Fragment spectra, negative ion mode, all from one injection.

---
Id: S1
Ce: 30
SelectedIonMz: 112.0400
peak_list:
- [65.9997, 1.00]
Likely Ethyl cyanoacetate, CCOC(=O)CC#N (C5H7NO2, [M-H]-). This scan alone may not settle the call. Elutes at 27 s.
Candidates for C5H7NO2 [M-H]-, with the chance of each: Ethyl cyanoacetate, CCOC(=O)CC#N: 0.76 | something else: 0.24
Fragment ions: m/z 65.9997 C3NO- loss of C2H6O

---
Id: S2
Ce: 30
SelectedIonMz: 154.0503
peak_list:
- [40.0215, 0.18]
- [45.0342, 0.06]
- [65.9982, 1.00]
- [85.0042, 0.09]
Likely formula C7H9NO3 ([M-H]-, ion C7H8NO3-). Elutes at 30 s.
Fragment ions: m/z 65.9982 C3NO- loss of C4H8O2 | m/z 45.0342 C2H5O-

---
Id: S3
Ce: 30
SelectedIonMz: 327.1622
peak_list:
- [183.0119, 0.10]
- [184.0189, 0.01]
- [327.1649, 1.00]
Likely formula C17H28O4S ([M-H]-, ion C17H27O4S-). Class: Benzene and substituted derivatives. Elutes at 32 s.
Fragment ions: m/z 327.1649 C17H27O4S- (precursor) | m/z 183.0119 C8H7O3S-

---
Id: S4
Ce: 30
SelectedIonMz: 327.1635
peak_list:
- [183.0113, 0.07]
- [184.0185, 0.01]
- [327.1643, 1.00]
Likely formula C17H28O4S ([M-H]-, ion C17H27O4S-). Class: Benzene and substituted derivatives. Elutes at 33 s.
Fragment ions: m/z 327.1643 C17H27O4S- (precursor) | m/z 183.0113 C8H7O3S-

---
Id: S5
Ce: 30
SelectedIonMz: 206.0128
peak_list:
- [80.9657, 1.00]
Likely formula C6H9NO5S ([M-H]-, ion C6H8NO5S-). Elutes at 32 s.
Candidates for C6H9NO5S [M-H]-, with the chance of each: 1-ethyl-2,5-dioxopyrrolidine-3-sulfonic acid, CCN1C(=O)CC(S(=O)(=O)O)C1=O: 0.15 | something else: 0.85
Fragment ions: m/z 80.9657 HO3S-

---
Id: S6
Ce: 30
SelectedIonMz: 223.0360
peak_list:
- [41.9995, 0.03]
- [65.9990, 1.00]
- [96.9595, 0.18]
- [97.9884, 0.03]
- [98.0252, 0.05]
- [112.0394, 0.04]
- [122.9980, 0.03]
Likely formula C8H6N2O3 ([M+HCOO]-, ion C9H7N2O5-). This ion alone may not settle the call. Elutes at 33 s.
Fragment ions: m/z 98.0252 C4H4NO2- | m/z 65.9990 C3NO-

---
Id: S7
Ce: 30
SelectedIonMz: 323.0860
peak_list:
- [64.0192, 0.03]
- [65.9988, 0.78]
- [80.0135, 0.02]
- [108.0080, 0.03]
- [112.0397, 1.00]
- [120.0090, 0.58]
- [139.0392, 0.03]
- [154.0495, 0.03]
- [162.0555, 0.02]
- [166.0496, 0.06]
Best ion formula, uncertain: C14H15N2O7-. Elutes at 27 s.
Fragment ions: m/z 166.0496 C8H8NO3- | m/z 112.0397 C5H6NO2- | m/z 65.9988 C3NO-

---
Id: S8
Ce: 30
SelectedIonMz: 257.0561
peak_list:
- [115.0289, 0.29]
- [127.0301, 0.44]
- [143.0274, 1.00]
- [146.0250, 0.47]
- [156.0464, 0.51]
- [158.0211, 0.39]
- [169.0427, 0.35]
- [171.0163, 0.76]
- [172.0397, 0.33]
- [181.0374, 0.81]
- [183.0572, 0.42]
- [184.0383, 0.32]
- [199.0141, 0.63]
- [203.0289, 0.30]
Best ion formula, uncertain: C13H9N2O4-. This scan alone may not settle the call. Elutes at 31 s.
Fragment ions: m/z 184.0383 C11H6NO2- loss of C2H3NO2 | m/z 183.0572 C11H7N2O- loss of C2H2O3 | m/z 172.0397 C10H6NO2- loss of C3H3NO2 | m/z 156.0464 C10H6NO-

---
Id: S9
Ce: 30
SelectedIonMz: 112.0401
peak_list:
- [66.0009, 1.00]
Ion formula C5H6NO2-; adduct and structure open. This scan alone may not settle the call. Much of the strong signal is not assigned to this ion. Elutes at 34 s.

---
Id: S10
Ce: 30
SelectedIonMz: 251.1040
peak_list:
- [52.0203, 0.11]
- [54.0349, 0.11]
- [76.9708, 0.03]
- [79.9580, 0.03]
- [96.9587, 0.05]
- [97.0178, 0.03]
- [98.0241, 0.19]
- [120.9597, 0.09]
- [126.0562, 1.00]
Best ion formula, uncertain: C12H15N2O4-. Elutes at 33 s.
Fragment ions: m/z 126.0562 C6H8NO2- | m/z 98.0241 C4H4NO2- | m/z 54.0349 C3H4N- | m/z 52.0203 C3H2N-

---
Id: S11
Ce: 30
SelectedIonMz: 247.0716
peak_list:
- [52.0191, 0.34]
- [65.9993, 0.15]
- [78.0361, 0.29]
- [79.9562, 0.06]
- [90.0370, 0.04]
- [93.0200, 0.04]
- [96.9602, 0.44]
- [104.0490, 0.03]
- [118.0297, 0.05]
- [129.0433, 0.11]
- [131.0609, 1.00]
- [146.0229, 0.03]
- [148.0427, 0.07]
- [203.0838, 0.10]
Likely formula C12H12N2O4 ([M-H]-, ion C12H11N2O4-). Elutes at 28 s.
Fragment ions: m/z 203.0838 C11H11N2O2- loss of CO2 | m/z 131.0609 C8H7N2- | m/z 118.0297 C7H4NO- | m/z 93.0200 C2H5O4- | m/z 78.0361 C5H4N- | m/z 65.9993 C3NO- | m/z 52.0191 C3H2N-

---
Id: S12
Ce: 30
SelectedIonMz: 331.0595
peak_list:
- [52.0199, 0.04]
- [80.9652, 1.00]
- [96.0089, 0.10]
Best ion formula, uncertain: C12H15N2O7S-. Elutes at 31 s.
Fragment ions: m/z 96.0089 C4H2NO2- | m/z 80.9652 HO3S- | m/z 52.0199 C3H2N-

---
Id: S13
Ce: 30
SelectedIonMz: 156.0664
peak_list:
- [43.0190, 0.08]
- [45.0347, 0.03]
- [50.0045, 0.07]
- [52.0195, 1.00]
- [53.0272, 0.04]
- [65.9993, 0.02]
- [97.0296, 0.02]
Likely formula C7H11NO3 ([M-H]-, ion C7H10NO3-). Elutes at 33 s.
Candidates for C7H11NO3 [M-H]-, with the chance of each: ethyl 2-cyano-3-methoxypropanoate, CCOC(=O)C(C#N)COC: 0.15 | something else: 0.85
Fragment ions: m/z 52.0195 C3H2N- | m/z 50.0045 C3N- | m/z 43.0190 C2H3O-

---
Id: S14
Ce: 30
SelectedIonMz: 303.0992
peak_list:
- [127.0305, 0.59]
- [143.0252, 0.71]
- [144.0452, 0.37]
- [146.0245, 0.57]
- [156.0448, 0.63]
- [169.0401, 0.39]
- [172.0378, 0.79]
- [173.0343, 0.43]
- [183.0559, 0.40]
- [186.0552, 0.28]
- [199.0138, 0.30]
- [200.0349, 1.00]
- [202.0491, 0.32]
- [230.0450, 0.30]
Likely formula C15H16N2O5 ([M-H]-, ion C15H15N2O5-). Elutes at 33 s.
Fragment ions: m/z 230.0450 C12H8NO4- loss of C3H7NO | m/z 202.0491 C11H8NO3- | m/z 200.0349 C11H6NO3- | m/z 186.0552 C11H8NO2- | m/z 183.0559 C11H7N2O- | m/z 173.0343 C9H5N2O2- | m/z 156.0448 C10H6NO- | m/z 144.0452 C9H6NO-

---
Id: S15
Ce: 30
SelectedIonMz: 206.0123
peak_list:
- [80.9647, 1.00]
Likely formula C6H9NO5S ([M-H]-, ion C6H8NO5S-). This scan alone may not settle the call. Elutes at 28 s.
Candidates for C6H9NO5S [M-H]-, with the chance of each: 1-ethyl-2,5-dioxopyrrolidine-3-sulfonic acid, CCN1C(=O)CC(S(=O)(=O)O)C1=O: 0.13 | something else: 0.87
Fragment ions: m/z 80.9647 HO3S-

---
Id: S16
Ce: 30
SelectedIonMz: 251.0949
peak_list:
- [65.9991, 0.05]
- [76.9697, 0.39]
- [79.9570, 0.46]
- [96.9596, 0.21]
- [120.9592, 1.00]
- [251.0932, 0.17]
Likely formula C10H20O5S ([M-H]-, ion C10H19O5S-). Class: Organic sulfonic acids and derivatives. This scan alone may not settle the call. Elutes at 30 s.
Candidates for C10H20O5S [M-H]-, with the chance of each: 2-octoxy-2-oxoethanesulfonic acid, CCCCCCCCOC(=O)CS(=O)(=O)O: 0.42 | 2-(6-methylheptoxy)-2-oxoethanesulfonic acid, CC(C)CCCCCOC(=O)CS(=O)(=O)O: 0.05 | CCCCC(CC)COC(=O)CS(=O)(=O)O (in silico): 0.05 | something else: 0.48
Fragment ions: m/z 251.0932 C10H19O5S- (precursor) | m/z 120.9592 C2HO4S- | m/z 96.9596 HO4S- | m/z 76.9697 CHO2S-

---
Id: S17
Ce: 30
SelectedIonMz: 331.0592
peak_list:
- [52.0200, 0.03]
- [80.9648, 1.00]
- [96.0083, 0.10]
Best ion formula, uncertain: C12H15N2O7S-. Elutes at 28 s.
Fragment ions: m/z 96.0083 C4H2NO2- | m/z 80.9648 HO3S-

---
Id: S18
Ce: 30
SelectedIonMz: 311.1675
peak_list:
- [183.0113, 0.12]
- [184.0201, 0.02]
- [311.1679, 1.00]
[M-H]- of C17H28O3S; a weak lead is 4-undecan-3-ylbenzenesulfonic acid, CCCCCCCCC(CC)c1ccc(S(=O)(=O)O)cc1 or something close to it. Class: Benzene and substituted derivatives. Elutes at 28 s.
Candidates for C17H28O3S [M-H]-, with the chance of each: 4-undecan-2-ylbenzenesulfonic acid, CCCCCCCCCC(C)c1ccc(S(=O)(=O)O)cc1: 0.14 | 4-undecan-3-ylbenzenesulfonic acid, CCCCCCCCC(CC)c1ccc(S(=O)(=O)O)cc1: 0.05 | C11-LAS, CCCCCCC(CCCC)c1ccc(S(=O)(=O)O)cc1: 0.04 | something else: 0.77
Fragment ions: m/z 311.1679 C17H27O3S- (precursor) | m/z 183.0113 C8H7O3S-

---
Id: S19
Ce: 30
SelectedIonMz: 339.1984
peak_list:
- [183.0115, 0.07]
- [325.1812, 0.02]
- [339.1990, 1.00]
Likely formula C19H32O3S ([M-H]-, ion C19H31O3S-). Class: Benzene and substituted derivatives. This scan alone may not settle the call. Elutes at 28 s.
Candidates for C19H32O3S [M-H]-, with the chance of each: 4-tridecylbenzenesulfonic acid, CCCCCCCCCCCCCc1ccc(S(=O)(=O)O)cc1: 0.45 | 3-tridecylbenzenesulfonic acid, CCCCCCCCCCCCCc1cccc(S(=O)(=O)O)c1: 0.05 | something else: 0.50
Fragment ions: m/z 339.1990 C19H31O3S- (precursor) | m/z 325.1812 C18H29O3S- loss of CH2 | m/z 183.0115 C8H7O3S-

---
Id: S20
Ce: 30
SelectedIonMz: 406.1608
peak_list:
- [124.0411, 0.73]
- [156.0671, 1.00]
Best ion formula, uncertain: C19H24N3O7-. Elutes at 32 s.
Fragment ions: m/z 156.0671 C7H10NO3- | m/z 124.0411 C6H6NO2-

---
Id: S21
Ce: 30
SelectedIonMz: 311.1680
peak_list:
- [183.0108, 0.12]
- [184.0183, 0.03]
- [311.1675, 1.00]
[M-H]- of C17H28O3S; a weak lead is 4-undecan-3-ylbenzenesulfonic acid, CCCCCCCCC(CC)c1ccc(S(=O)(=O)O)cc1 or something close to it. Class: Benzene and substituted derivatives. Elutes at 29 s.
Candidates for C17H28O3S [M-H]-, with the chance of each: 4-undecan-2-ylbenzenesulfonic acid, CCCCCCCCCC(C)c1ccc(S(=O)(=O)O)cc1: 0.14 | 4-undecan-3-ylbenzenesulfonic acid, CCCCCCCCC(CC)c1ccc(S(=O)(=O)O)cc1: 0.05 | C11-LAS, CCCCCCC(CCCC)c1ccc(S(=O)(=O)O)cc1: 0.04 | something else: 0.77
Fragment ions: m/z 311.1675 C17H27O3S- (precursor) | m/z 183.0108 C8H7O3S-

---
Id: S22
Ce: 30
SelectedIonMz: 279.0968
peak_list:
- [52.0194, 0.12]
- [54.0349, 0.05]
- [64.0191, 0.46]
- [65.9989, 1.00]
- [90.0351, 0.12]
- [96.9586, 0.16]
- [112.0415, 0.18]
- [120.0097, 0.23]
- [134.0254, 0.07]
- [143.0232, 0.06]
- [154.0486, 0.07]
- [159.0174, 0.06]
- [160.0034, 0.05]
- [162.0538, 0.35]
Likely formula C13H16N2O5 ([M-H]-, ion C13H15N2O5-). Elutes at 27 s.
Fragment ions: m/z 134.0254 C7H4NO2- | m/z 112.0415 C5H6NO2- | m/z 90.0351 C6H4N- | m/z 65.9989 C3NO- | m/z 64.0191 C4H2N- | m/z 54.0349 C3H4N- | m/z 52.0194 C3H2N-

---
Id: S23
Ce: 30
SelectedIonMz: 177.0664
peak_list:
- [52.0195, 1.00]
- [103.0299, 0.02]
Best ion formula, uncertain: C9H9N2O2-. Elutes at 28 s.
Fragment ions: m/z 52.0195 C3H2N-

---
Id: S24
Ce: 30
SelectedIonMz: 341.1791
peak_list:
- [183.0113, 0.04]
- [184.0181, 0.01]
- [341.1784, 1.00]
Likely formula C18H30O4S ([M-H]-, ion C18H29O4S-). Class: Benzene and substituted derivatives. Elutes at 33 s.
Fragment ions: m/z 341.1784 C18H29O4S- (precursor) | m/z 183.0113 C8H7O3S-

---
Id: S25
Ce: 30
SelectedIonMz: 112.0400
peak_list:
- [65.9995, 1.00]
[M-H]- of C5H7NO2; a weak lead is Ethyl cyanoacetate, CCOC(=O)CC#N or something close to it. Class: Carboxylic acids and derivatives. Elutes at 28 s.
Candidates for C5H7NO2 [M-H]-, with the chance of each: Ethyl cyanoacetate, CCOC(=O)CC#N: 0.48 | something else: 0.52
Fragment ions: m/z 65.9995 C3NO- loss of C2H6O

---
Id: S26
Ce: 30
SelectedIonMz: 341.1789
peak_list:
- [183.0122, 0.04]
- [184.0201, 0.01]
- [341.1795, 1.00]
Likely formula C18H30O4S ([M-H]-, ion C18H29O4S-). Class: Benzene and substituted derivatives. Elutes at 32 s.
Fragment ions: m/z 341.1795 C18H29O4S- (precursor) | m/z 183.0122 C8H7O3S-

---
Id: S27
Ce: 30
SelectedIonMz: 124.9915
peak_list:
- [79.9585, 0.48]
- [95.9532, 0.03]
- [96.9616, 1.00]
Likely Ethyl sulfate, CCOS(=O)(=O)O (C2H6O4S, [M-H]-). Class: Organic sulfuric acids and derivatives. Elutes at 33 s.
Candidates for C2H6O4S [M-H]-, with the chance of each: Ethyl sulfate, CCOS(=O)(=O)O: 0.80 | something else: 0.20
Fragment ions: m/z 96.9616 HO4S- hydrogen sulfate

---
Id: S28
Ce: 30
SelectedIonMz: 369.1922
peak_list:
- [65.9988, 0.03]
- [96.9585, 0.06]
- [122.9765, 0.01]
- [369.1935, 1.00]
[M+CH3COO]- of C14H30O5S; a weak lead is C12-ae1s (tentative), CCCCCCCCCCCCOCCOS(=O)(=O)O or something close to it. This ion alone may not settle the call. Elutes at 30 s.
Fragment ions: m/z 369.1935 C16H33O7S- (precursor) | m/z 122.9765 C2H3O4S- | m/z 96.9585 HO4S-

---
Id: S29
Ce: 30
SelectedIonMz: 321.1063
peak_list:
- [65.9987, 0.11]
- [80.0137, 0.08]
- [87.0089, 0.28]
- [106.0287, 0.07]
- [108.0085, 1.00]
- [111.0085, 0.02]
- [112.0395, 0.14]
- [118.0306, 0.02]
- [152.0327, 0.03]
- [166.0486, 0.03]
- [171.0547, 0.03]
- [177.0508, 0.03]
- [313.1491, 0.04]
Best ion formula, uncertain: C15H17N2O6-. This ion alone may not settle the call. Elutes at 33 s.
Fragment ions: m/z 112.0395 C5H6NO2- | m/z 106.0287 C6H4NO- | m/z 87.0089 C3H3O3- | m/z 80.0137 C4H2NO- | m/z 65.9987 C3NO-

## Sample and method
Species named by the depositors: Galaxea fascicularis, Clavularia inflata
Acquired on: ABI Sciex 6600 TripleTOF
Material: whole coral holobiont
Method: HILIC, negative mode
Time: 72 h
Treatment: heat stress (33 °C)
This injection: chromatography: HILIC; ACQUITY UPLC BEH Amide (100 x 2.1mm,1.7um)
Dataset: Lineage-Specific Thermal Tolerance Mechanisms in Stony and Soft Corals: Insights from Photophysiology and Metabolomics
